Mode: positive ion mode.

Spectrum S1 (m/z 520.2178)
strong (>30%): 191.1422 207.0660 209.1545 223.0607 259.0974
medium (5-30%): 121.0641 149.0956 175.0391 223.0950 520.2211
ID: C26H34NO10+; most likely C26H33NO10 as [M+H]+. No structure assigned. A better scan would help confirm this. It comes off at 2.0 min.
Peaks:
  121.0641 C8H9O+
  149.0956 C10H13O+
  175.0391 C10H7O3+
  191.1422 C13H19O+
  207.0660 C11H11O4+
  223.0607 C11H11O5+
  259.0974 C15H15O4+
  520.2211 C26H34NO10+ (precursor)
Chance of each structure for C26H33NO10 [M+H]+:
  CNCCc1ccc(OC2OC(COC(=O)C=Cc3cc(OC)c(O)c(OC)c3)C(O)C(O)C2O)cc1 (in silico) (0.19)
  something else (0.81)

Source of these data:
Species: Citrus sinensis
MS platform: maXis 4G
Preparation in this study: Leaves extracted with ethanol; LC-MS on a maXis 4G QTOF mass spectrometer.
Extract: ethanol
Material: leaf
Method: maXis 4G LC-MS
Title: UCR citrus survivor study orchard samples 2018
